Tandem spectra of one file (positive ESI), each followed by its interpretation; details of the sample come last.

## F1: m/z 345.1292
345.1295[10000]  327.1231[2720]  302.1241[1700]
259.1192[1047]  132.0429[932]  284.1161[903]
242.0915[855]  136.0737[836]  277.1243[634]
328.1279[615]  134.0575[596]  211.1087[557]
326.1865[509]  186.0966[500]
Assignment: No annotation. RT 1.5 min.

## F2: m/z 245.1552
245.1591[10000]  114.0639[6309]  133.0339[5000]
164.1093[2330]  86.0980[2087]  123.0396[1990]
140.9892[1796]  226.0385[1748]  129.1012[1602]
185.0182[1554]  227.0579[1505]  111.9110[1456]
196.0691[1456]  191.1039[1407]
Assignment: Unknown. RT 1.5 min.

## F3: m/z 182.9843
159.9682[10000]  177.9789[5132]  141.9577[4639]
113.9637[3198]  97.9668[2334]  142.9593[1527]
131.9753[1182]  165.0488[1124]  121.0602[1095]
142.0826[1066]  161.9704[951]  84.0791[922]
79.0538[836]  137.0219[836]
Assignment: Likely inorganic or metal-containing ion. RT 1.5 min.

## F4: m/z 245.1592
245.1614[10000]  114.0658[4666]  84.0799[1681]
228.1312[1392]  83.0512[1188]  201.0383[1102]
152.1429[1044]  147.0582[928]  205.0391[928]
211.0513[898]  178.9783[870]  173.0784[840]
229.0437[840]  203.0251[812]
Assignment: Best ion formula, uncertain: C10H21N4O3+. This scan alone may not settle the call. RT 1.5 min.

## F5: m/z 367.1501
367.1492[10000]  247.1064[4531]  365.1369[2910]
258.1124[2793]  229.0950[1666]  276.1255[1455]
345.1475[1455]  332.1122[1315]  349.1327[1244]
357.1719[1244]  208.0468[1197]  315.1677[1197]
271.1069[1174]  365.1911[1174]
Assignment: Composition C17H23N2O7+; not identified further. This scan alone may not settle the call. RT 1.5 min.

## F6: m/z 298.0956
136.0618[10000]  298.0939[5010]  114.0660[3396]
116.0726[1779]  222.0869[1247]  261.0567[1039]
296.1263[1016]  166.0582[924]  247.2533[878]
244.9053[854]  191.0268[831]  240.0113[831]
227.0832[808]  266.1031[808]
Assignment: [M+H]+ of C11H15N5O3S; best candidate, uncertain: 5'-methylthioadenosine, CSCC1OC(n2cnc3c(N)ncnc32)C(O)C1O. This scan alone may not settle the call. RT 1.5 min.
Annotated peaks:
- 114.0660: C4H8N3O+
- 136.0618: C5H6N5+
- 191.0268: C9H7N2OS+
- 222.0869: C10H12N3O3+ (CH4N2S lost)
- 227.0832: C10H15N2O2S+ (CHN3O lost)
- 298.0939: C11H16N5O3S+ (precursor)
Ranked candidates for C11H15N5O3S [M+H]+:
- 5'-methylthioadenosine, CSCC1OC(n2cnc3c(N)ncnc32)C(O)C1O (63%)
- something else (37%)

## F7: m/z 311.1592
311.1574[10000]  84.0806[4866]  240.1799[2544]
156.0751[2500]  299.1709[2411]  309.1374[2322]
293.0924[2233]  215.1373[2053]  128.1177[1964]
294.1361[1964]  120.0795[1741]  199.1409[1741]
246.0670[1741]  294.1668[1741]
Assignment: Best ion formula, uncertain: C15H23N2O5+. The call may need more than this one scan. RT 1.6 min.

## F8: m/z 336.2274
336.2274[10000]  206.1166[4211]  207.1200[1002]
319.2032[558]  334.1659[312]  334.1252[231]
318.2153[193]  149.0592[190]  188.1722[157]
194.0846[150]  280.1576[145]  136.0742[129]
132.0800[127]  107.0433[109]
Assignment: Formula candidates: C18H30N3O3+ (36% of fragment height). Top candidate: [M+H]+ of C18H29N3O3. Under C18H30N3O3+: fragment formulas: 318.2153 C18H28N3O2+, 206.1166 C12H16NO2+, 149.0592 C9H9O2+. RT 1.6 min.

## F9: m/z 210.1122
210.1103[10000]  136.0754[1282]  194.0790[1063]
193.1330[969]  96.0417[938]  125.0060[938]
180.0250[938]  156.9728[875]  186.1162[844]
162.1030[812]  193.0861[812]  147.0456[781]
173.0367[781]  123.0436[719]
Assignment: C11H16NO3+; most likely C11H15NO3 as [M+H]+. No structure assigned. RT 1.6 min.

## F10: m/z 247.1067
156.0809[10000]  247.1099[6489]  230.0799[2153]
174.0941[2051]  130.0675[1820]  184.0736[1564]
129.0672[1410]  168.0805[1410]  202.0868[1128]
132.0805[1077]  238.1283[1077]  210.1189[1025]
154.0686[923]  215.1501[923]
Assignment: Formula candidates: C13H15N2O3+ (55% of fragment height). Top candidate: [M+H]+ of C13H14N2O3. Under C13H15N2O3+: fragment formulas: 230.0799 C13H12NO3+, 202.0868 C12H12NO2+, 184.0736 C12H10NO+, 168.0805 C12H10N+, 156.0809 C11H10N+, 132.0805 C9H10N+. Losses from the precursor: NH3 to 230.0799. RT 1.7 min.

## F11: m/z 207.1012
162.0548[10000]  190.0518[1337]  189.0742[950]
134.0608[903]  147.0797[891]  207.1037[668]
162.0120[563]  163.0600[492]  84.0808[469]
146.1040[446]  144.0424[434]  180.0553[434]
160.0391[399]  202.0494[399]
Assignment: Reads as calcium adduct ion (CaC6H19N2O3+). RT 1.7 min.

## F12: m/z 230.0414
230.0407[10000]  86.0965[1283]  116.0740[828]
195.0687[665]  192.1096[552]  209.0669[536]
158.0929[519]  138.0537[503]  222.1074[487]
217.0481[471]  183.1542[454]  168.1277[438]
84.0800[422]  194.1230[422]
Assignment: Composition C10H9NNaO4+; not identified further. Another ion of the same compound would help confirm this. RT 1.7 min.

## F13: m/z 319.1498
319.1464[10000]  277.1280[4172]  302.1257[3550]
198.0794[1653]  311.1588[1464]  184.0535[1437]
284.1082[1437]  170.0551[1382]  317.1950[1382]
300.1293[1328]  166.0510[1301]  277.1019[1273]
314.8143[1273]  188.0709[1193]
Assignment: Losses from the precursor: C3H6 to 277.1019. RT 1.7 min.

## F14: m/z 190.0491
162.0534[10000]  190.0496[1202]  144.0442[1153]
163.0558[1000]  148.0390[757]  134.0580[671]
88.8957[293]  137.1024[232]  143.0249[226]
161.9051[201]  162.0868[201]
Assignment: C10H8NO3+; most likely C10H7NO3 as [M+H]+. No structure assigned. This scan alone may not settle the call. RT 1.7 min.
Annotated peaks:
- 144.0442: C9H6NO+ (CH2O2 lost)
- 148.0390: C8H6NO2+ (C2H2O lost)
- 162.0534: C9H8NO2+ (CO lost)
- 190.0496: C10H8NO3+ (precursor)
Ranked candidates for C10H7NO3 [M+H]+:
- Kynurenic acid, O=C(O)c1cc(=O)c2ccccc2[nH]1 (12%)
- something else (88%)

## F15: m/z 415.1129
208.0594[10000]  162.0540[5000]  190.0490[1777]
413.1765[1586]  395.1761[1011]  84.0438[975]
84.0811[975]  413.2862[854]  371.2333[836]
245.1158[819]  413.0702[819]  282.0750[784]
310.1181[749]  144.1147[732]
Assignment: Composition C20H19N2O8+; not identified further. This scan alone may not settle the call. RT 1.8 min.
Annotated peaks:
- 84.0438: C4H6NO+
- 84.0811: C5H10N+
- 162.0540: C9H8NO2+
- 190.0490: C10H8NO3+
- 208.0594: C10H10NO4+
- 282.0750: C16H12NO4+

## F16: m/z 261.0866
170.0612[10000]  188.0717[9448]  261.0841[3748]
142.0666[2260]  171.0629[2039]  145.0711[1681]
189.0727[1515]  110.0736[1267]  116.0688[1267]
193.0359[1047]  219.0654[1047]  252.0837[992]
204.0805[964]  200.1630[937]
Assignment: Best ion formula, uncertain: C13H13N2O4+. This scan alone may not settle the call. RT 1.8 min.

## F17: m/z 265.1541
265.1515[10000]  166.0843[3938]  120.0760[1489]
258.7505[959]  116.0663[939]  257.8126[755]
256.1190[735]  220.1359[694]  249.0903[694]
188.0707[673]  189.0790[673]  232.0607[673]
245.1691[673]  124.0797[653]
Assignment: Best ion formula, uncertain: C14H21N2O3+. This scan alone may not settle the call. RT 1.8 min.

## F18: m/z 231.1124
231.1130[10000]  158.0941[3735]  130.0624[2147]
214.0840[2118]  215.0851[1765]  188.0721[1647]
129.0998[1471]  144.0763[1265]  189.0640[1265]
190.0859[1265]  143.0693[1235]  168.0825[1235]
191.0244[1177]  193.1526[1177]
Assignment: Composition C13H15N2O2+; not identified further. Some main peaks are unassigned, so the spectrum may be mixed. RT 1.8 min.

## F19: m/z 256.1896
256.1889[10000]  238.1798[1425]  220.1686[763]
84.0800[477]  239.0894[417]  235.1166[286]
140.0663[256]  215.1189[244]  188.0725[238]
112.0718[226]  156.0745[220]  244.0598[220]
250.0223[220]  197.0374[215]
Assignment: Composition C14H26NO3+; not identified further. This scan alone may not settle the call. RT 1.8 min.

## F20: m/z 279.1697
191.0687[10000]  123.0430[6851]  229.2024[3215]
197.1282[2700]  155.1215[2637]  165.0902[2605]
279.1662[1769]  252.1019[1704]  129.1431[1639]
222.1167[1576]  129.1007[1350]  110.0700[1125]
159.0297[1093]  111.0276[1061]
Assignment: C15H23N2O3+; most likely C15H22N2O3 as [M+H]+. No structure assigned. This scan alone may not settle the call. RT 1.8 min.
Annotated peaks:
- 123.0430: C7H7O2+
- 129.1007: C6H13N2O+
- 165.0902: C10H13O2+
- 191.0687: C11H11O3+ (C4H12N2 lost)
- 197.1282: C10H17N2O2+ (C5H6O lost)
- 279.1662: C15H23N2O3+ (precursor)

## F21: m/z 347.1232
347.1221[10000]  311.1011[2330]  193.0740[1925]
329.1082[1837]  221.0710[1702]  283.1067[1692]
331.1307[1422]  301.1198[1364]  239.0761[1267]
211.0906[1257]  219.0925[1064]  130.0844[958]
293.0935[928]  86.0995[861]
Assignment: C17H19N2O6+; most likely C17H18N2O6 as [M+H]+. No structure assigned. RT 1.8 min.

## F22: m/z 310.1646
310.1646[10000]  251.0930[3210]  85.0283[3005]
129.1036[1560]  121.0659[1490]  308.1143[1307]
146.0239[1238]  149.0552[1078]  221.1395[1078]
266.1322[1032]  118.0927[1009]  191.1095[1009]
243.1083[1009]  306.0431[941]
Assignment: Best ion formula, uncertain: C16H24NO5+. This scan alone may not settle the call. RT 1.8 min.

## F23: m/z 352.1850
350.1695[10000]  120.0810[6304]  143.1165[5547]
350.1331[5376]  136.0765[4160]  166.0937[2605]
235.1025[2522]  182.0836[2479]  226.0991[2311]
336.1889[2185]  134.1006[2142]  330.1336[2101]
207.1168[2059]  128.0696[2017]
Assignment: Fragments with one fitting formula: 120.0810 C8H10N+. RT 1.9 min.

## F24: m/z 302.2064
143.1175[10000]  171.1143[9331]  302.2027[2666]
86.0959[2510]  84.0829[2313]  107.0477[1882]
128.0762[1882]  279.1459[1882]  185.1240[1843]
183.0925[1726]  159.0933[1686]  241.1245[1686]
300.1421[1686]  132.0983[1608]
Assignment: Composition C14H28N3O4+; not identified further. This scan alone may not settle the call. RT 1.9 min.

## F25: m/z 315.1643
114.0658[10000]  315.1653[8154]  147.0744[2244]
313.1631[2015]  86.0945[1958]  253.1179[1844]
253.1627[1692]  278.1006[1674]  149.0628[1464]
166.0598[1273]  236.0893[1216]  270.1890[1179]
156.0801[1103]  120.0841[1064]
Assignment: Fragments with one fitting formula: 156.0801 C11H10N+. RT 1.9 min.

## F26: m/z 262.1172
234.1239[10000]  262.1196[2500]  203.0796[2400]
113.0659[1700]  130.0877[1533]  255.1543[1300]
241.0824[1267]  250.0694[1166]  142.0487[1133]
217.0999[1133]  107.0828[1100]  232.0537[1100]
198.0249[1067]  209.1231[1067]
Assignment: [M+H]+ of C13H15N3O3; best candidate, uncertain: Imazapyr, CC(C)C1(C)NC(c2ncccc2C(=O)O)=NC1=O. This scan alone may not settle the call. RT 1.9 min.
Annotated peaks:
- 142.0487: C6H8NO3+
- 203.0796: C11H11N2O2+ (C2H5NO lost)
- 234.1239: C12H16N3O2+ (CO lost)
- 262.1196: C13H16N3O3+ (precursor)
Ranked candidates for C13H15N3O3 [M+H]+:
- Imazapyr, CC(C)C1(C)NC(c2ncccc2C(=O)O)=NC1=O (55%)
- something else (45%)

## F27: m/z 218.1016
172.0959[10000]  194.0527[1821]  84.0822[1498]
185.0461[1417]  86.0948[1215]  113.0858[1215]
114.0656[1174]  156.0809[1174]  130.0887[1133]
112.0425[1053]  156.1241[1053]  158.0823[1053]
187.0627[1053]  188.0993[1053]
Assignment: C9H16NO5+; most likely C9H15NO5 as [M+H]+. No structure assigned. RT 1.9 min.

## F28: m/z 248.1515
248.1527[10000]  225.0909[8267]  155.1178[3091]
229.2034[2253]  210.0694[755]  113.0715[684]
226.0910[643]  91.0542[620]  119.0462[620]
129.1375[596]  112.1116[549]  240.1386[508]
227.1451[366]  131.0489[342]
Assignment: Fragments with one fitting formula: 129.1375 C7H17N2+, 113.0715 C5H9N2O+, 112.1116 C7H14N+. RT 1.9 min.

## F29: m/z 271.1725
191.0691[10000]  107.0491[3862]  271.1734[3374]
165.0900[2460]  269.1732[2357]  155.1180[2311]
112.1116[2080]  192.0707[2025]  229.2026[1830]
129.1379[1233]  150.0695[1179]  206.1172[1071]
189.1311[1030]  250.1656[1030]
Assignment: Fragments with one fitting formula: 129.1379 C7H17N2+, 112.1116 C7H14N+. RT 1.9 min.

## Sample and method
Organism or sample type: Mus musculus
MS platform: maXis
Material: feces
Title: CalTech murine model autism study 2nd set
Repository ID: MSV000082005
